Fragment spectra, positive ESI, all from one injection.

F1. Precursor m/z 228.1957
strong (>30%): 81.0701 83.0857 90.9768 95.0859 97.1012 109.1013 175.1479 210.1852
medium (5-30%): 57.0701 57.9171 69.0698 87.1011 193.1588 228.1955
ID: Ion C13H26NO2+, likely [M+H]+ of C13H25NO2; structure open. RT 1305 s.

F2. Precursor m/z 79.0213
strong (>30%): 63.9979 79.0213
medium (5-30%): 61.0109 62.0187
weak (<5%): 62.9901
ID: [M+H]+ of C2H6OS: Dimethyl sulfoxide, C[S+](C)[O-]. RT 1306 s.
Structure candidates for C2H6OS [M+H]+, most likely first: Dimethyl sulfoxide, C[S+](C)[O-], p=90% | something else, p=10%

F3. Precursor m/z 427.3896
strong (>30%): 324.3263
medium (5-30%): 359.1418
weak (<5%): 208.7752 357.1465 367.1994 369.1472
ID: Ion C25H51N2O3+, likely [M+H]+ of C25H50N2O3; structure open. RT 1297 s.
Structure candidates for C25H50N2O3 [M+H]+, most likely first: carboxymethyl-dimethyl-[3-(octadecanoylamino)propyl]azanium, CCCCCCCCCCCCCCCCCC(=O)NCCC[N+](C)(C)CC(=O)[O-], p=42% | CC(C)CCCCCCCCCCCCCCC(=O)NCCC[N+](C)(C)CC(=O)[O-], p=6% | CC(C)CCCCCCCCCCCCCCC(=O)NCCC[N+]1([O-])CCOCC1, p=3% | something else, p=49%

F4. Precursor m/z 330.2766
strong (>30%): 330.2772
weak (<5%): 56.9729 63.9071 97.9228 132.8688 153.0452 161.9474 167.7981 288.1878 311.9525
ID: Composition C20H37NNaO+; not identified further. Another ion of the same compound would help confirm this. RT 1303 s.

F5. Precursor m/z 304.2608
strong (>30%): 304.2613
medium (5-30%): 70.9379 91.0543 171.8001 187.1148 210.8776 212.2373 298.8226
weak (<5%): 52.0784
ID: Composition C18H35NNaO+; not identified further. Another ion of the same compound would help confirm this. RT 1304 s.

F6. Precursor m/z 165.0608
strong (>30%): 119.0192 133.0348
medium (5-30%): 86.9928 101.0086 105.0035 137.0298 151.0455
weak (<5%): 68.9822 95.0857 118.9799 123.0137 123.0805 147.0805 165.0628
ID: Reads as magnesium adduct ion (MgC4H13O5+). RT 1306 s.

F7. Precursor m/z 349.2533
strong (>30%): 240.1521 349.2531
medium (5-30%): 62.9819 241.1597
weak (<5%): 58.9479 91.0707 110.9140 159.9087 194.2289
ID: Tentative formulas, best first: C25H33O+ (50% of fragment height). RT 1296 s.

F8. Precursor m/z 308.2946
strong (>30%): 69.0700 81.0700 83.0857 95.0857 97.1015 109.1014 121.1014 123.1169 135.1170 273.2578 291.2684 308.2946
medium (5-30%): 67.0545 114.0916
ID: A weak lead: FA 20:2 amide, C20H37NO, [M+H]+. RT 1302 s.

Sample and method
Instrument: Q Exactive HF
Extract: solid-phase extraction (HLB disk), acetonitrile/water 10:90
Material: river surface water
Method: LC-HRMS Q Exactive HF, positive mode
Setting: river, Luxembourg monitoring
Dataset: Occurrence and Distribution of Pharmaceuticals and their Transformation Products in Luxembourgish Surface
